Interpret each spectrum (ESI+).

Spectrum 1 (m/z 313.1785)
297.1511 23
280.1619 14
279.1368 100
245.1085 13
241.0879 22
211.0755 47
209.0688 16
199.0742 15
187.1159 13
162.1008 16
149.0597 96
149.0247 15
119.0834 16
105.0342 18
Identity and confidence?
Ion formula probably C20H25O3+. This scan alone may not settle the call. Retention 3.4 min.
Peak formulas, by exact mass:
105.0342 C7H5O+
119.0834 C9H11+ loss of C11H14O3
149.0597 C9H9O2+ loss of C11H16O
199.0742 C13H11O2+ loss of C7H14O
211.0755 C14H11O2+ loss of C6H14O
279.1368 C19H19O2+ loss of CH6O

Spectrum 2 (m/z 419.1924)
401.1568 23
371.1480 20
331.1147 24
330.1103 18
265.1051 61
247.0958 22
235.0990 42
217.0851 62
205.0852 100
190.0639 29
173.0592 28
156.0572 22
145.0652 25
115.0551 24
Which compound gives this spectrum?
Likely metal adduct ion. Retention 3.6 min.

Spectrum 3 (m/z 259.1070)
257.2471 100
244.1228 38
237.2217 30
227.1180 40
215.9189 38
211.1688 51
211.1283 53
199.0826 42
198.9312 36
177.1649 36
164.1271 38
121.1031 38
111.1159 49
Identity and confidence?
Ion formula probably C12H16N2NaO3+. Another ion of the same compound would help confirm this. Some main peaks are unassigned, so the spectrum may be mixed. Retention 4.2 min.

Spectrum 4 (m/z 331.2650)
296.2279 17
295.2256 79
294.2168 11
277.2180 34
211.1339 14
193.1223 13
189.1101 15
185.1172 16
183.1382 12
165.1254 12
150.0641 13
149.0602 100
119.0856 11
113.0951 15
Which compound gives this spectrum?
Ion formula probably C22H35O2+. Retention 4.4 min.

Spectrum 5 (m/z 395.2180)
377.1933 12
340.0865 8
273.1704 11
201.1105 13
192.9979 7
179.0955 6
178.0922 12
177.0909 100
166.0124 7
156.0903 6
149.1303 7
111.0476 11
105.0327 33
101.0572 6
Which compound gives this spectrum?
Ion formula probably C25H31O4+. This scan alone may not settle the call. Retention 5.3 min.
Peak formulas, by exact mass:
105.0327 C7H5O+
149.1303 C11H17+
177.0909 C11H13O2+
201.1105 C10H17O4+ loss of C15H14

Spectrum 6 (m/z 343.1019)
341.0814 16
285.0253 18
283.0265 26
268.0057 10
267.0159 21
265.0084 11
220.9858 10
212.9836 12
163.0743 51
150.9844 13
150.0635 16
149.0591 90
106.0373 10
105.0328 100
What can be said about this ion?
Reads as calcium adduct ion (CaC18H23O2S+). Retention 5.4 min.

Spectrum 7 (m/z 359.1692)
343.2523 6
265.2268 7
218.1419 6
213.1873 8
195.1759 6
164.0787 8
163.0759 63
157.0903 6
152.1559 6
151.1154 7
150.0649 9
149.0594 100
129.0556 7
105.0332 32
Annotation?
Ion formula probably C17H27O8+. Another ion of the same compound would help confirm this. Retention 5.4 min.
Peak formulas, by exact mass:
105.0332 C7H5O+
129.0556 C6H9O3+
149.0594 C9H9O2+
163.0759 C10H11O2+ loss of C7H16O6

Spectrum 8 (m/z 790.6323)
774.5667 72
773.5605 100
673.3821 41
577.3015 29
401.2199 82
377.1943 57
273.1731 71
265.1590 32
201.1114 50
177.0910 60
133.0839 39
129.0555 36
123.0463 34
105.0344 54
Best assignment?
Ion formula probably C44H89NO8P+. Retention 6.7 min.

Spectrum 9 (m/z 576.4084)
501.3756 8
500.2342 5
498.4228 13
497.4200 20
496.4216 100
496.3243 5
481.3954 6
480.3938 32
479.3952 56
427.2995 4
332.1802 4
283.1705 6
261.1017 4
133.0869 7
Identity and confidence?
Ion formula probably C30H58NO9+. This scan alone may not settle the call. Retention 7.5 min.

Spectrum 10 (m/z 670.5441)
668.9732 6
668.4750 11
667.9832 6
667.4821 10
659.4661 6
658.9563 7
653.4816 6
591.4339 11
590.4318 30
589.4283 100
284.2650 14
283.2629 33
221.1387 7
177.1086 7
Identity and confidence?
Ion formula probably C35H76NO10+. Some main peaks are unassigned, so the spectrum may be mixed. Retention 7.6 min.

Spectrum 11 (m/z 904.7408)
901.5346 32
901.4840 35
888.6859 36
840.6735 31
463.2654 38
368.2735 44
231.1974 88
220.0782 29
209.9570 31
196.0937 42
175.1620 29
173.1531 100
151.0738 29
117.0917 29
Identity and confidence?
Ion formula probably C58H98NO6+. Retention 7.8 min.
Peak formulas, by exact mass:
117.0917 C6H13O2+
151.0738 C9H11O2+
173.1531 C10H21O2+
220.0782 C8H14NO6+
368.2735 C21H38NO4+
463.2654 C33H35O2+
840.6735 C56H90NO4+ loss of C2H8O2

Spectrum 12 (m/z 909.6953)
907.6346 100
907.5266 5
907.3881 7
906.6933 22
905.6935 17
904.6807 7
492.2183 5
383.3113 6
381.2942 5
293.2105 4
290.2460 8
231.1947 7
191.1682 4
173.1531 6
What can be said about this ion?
Ion formula probably C58H94NaO6+. Another ion of the same compound would help confirm this. Retention 7.9 min.

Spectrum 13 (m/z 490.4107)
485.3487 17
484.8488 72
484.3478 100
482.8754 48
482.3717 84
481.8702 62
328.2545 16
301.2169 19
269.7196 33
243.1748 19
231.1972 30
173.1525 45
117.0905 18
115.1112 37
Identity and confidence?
Ion formula probably C27H56NO6+. This scan alone may not settle the call. Some main peaks are unassigned, so the spectrum may be mixed. Retention 8.1 min.

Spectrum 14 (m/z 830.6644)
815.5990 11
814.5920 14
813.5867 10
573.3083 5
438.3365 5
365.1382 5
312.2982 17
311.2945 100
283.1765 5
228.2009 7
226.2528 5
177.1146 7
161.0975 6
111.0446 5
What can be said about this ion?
Ion formula probably C47H93NO8P+. Retention 8.1 min.
Peak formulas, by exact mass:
111.0446 C6H7O2+
226.2528 C15H32N+
311.2945 C20H39O2+

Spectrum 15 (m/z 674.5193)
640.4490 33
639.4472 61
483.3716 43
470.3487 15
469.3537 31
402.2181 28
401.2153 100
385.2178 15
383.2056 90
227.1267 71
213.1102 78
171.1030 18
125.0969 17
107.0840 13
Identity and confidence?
C37H72NO9+; most likely C37H68O9 as [M+NH4]+. No structure assigned. Some main peaks are unassigned, so the spectrum may be mixed. Retention 8.1 min.

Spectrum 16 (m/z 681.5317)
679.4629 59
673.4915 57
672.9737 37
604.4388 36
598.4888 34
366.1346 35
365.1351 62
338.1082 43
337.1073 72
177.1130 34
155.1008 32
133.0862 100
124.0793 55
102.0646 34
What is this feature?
Ion formula probably C40H73O8+. Retention 8.2 min.

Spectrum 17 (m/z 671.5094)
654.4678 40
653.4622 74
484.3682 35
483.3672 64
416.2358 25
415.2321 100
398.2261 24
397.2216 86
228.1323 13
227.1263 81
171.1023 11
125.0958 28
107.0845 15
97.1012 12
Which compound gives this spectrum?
Ion formula probably C38H71O9+. Retention 8.2 min.
Peak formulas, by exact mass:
97.1012 C7H13+
107.0845 C8H11+
125.0958 C8H13O+
171.1023 C9H15O3+
227.1263 C12H19O4+
415.2321 C21H35O8+
483.3672 C28H51O6+ loss of C10H20O3

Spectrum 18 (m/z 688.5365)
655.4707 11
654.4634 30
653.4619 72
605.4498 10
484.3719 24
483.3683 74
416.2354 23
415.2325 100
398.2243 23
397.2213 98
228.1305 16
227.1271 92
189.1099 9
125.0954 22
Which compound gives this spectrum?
Ion formula probably C38H74NO9+. Some main peaks are unassigned, so the spectrum may be mixed. Retention 8.2 min.

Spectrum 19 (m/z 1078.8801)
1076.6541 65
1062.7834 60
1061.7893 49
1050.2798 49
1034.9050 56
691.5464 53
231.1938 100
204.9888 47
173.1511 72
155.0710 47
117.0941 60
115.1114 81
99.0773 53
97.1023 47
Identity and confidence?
Ion formula probably C71H116NO6+. This scan alone may not settle the call. Retention 8.5 min.
Peak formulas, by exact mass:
97.1023 C7H13+
115.1114 C7H15O+
155.0710 C8H11O3+
173.1511 C10H21O2+
231.1938 C13H27O3+
691.5464 C49H71O2+

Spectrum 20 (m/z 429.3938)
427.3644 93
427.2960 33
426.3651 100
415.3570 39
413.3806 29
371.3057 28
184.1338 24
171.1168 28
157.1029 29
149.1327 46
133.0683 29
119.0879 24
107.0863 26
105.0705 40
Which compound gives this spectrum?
Ion formula probably C26H53O4+. Another ion of the same compound would help confirm this. Retention 8.6 min.

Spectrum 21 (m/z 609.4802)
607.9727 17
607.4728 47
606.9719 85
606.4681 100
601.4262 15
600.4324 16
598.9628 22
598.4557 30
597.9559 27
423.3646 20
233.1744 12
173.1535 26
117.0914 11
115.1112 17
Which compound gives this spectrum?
Ion formula probably C35H65N2O6+. Another ion of the same compound would help confirm this. Retention 8.8 min.

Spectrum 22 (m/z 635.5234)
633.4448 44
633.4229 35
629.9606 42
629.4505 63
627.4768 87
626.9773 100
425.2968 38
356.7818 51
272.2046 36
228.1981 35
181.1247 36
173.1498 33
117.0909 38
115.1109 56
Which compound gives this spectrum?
Ion formula probably C39H71O6+. This scan alone may not settle the call. Retention 9.0 min.

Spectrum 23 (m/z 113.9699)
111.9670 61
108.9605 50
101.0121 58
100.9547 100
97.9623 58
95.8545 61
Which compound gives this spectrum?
Likely inorganic or metal-containing ion. This scan alone may not settle the call. Retention 9.9 min.

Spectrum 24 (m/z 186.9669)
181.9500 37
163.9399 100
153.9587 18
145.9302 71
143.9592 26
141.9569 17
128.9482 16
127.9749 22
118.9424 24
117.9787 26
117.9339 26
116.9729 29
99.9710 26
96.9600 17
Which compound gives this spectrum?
Likely inorganic or metal-containing ion. Retention 10.0 min.

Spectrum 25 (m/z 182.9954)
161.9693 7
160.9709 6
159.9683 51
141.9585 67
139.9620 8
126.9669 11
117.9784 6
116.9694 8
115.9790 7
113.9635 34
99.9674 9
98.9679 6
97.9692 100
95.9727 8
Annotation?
Likely inorganic or metal-containing ion. Retention 10.0 min.

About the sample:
Organism: Homo sapiens
Instrument: maXis
Run details: material: skin swab
Dataset: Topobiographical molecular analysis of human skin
